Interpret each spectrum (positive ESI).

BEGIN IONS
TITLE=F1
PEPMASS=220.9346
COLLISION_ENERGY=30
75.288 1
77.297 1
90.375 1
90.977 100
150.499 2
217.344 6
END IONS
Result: Likely inorganic or metal-containing ion. This scan alone may not settle the call. Confidence 0.78. RT 5 s.

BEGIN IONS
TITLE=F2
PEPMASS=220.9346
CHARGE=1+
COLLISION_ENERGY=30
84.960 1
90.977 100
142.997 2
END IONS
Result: Likely inorganic or metal-containing ion. This scan alone may not settle the call. Confidence 0.78. RT 8 s.

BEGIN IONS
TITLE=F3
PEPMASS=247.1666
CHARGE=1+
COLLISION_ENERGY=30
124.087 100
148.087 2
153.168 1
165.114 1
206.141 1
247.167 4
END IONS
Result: Best ion formula, uncertain: C12H19N6+. Confidence 0.70. RT 10 s.
Annotated peaks: 124.087 C6H10N3+ | 247.167 C12H19N6+ (precursor)

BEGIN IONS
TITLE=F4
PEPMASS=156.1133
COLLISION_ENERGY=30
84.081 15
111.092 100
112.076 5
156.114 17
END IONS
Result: Likely formula C7H13N3O ([M+H]+, ion C7H14N3O+). Confidence 0.71. RT 12 s.
Annotated peaks: 84.081 C5H10N+ | 111.092 C6H11N2+ | 112.076 C6H10NO+ | 156.114 C7H14N3O+ (precursor)

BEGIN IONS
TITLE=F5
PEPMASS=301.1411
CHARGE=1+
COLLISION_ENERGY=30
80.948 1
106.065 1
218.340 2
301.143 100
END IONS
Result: Composition C16H22NaO4+; not identified further. This ion alone may not settle the call. RT 15 s.

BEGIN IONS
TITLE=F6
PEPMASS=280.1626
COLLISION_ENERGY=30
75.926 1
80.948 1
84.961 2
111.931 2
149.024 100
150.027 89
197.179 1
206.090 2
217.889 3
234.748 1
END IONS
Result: Likely formula C16H22O4 ([M+H]+, ion C16H23O4+). What was isolated is the M+1 isotope of that ion. Confidence 0.72. RT 16 s.

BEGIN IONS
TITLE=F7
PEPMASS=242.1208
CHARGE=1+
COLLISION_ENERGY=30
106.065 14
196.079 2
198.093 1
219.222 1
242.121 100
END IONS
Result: Likely formula C12H19NO2S ([M+H]+, ion C12H20NO2S+). This scan alone may not settle the call. Confidence 0.70. RT 16 s.
Annotated peaks: 106.065 C7H8N+ | 196.079 C10H14NOS+ | 242.121 C12H20NO2S+ (precursor)

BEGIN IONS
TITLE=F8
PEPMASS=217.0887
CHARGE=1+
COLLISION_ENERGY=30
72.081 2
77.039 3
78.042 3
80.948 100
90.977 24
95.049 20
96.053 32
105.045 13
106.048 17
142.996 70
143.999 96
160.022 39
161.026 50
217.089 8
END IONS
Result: Mass differences fit C4H8 to 161.026. Low-mass fragments fit 95.049 C6H7O+. No confident formula. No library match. The spectrum may be mixed. RT 19 s.

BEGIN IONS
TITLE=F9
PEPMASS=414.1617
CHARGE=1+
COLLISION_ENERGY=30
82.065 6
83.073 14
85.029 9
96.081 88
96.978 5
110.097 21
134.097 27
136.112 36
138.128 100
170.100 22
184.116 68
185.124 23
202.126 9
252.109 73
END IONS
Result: Likely formula C16H31NO7S2 ([M+H]+, ion C16H32NO7S2+). Confidence 0.76. RT 22 s.
Candidates for C16H31NO7S2 [M+H]+, with the chance of each: 15% CS(=O)CCCCCCCCC(=NO)SC1OC(CO)C(O)C(O)C1O | 85% none of these
Annotated peaks: 82.065 C5H8N+ | 85.029 C4H5O2+ | 96.081 C6H10N+ | 96.978 CH5OS2+ | 110.097 C7H12N+ | 134.097 C9H12N+ | 136.112 C9H14N+ | 138.128 C9H16N+ | 170.100 C9H16NS+ | 184.116 C10H18NS+ | 202.126 C10H20NOS+ | 252.109 C10H22NO2S2+

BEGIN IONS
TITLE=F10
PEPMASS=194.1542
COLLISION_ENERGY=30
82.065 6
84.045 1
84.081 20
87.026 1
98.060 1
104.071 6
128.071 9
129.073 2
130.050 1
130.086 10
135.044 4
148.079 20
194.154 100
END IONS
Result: Best ion formula, uncertain: C12H20NO+. RT 23 s.

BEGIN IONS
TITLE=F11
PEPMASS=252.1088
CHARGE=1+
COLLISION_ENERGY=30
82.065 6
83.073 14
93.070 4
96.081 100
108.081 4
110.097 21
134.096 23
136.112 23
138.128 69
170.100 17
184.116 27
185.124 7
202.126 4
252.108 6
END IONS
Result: Low-mass fragments fit 82.065 C5H8N+. Formula candidates: C10H22NO2S2+ (score 0.41, explains 100%). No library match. RT 23 s.

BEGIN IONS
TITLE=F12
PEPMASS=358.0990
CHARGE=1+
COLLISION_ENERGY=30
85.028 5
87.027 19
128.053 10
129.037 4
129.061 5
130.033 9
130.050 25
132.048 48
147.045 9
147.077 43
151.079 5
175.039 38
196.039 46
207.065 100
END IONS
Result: Low-mass fragments fit 147.077 C5H11N2O3+, 130.050 C5H8NO3+. No confident formula. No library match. RT 23 s.

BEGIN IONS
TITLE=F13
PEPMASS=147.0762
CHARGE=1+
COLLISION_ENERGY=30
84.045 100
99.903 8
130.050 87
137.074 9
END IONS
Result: Likely formula C5H10N2O3 ([M+H]+, ion C5H11N2O3+). Class: Carboxylic acids and derivatives. Confidence 0.71. RT 23 s.
Candidates for C5H10N2O3 [M+H]+, with the chance of each: 34% Glutamine, NC(=O)CCC(N)C(=O)O | 66% none of these
Annotated peaks: 84.045 C4H6NO+ | 130.050 C5H8NO3+

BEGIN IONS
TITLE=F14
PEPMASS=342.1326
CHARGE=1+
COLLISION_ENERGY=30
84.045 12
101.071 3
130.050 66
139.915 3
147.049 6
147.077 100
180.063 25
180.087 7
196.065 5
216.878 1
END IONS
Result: Low-mass fragments fit 147.077 C5H11N2O3+, 130.050 C5H8NO3+, 84.045 C4H6NO+. No confident formula. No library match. RT 24 s.

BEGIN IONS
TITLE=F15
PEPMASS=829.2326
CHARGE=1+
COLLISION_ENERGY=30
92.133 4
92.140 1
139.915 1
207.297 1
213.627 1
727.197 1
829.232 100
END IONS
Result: Best ion formula, uncertain: C38H46KO18+. This ion alone may not settle the call. RT 25 s.

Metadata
Sample origin: Arabidopsis thaliana
MS platform: Thermo Q Exactive HF hybrid Orbitrap
Material: plant tissue
Method: lipidomics, CSH C18, positive mode
Study: Arabidopsis Nit1 knockout metabolomics
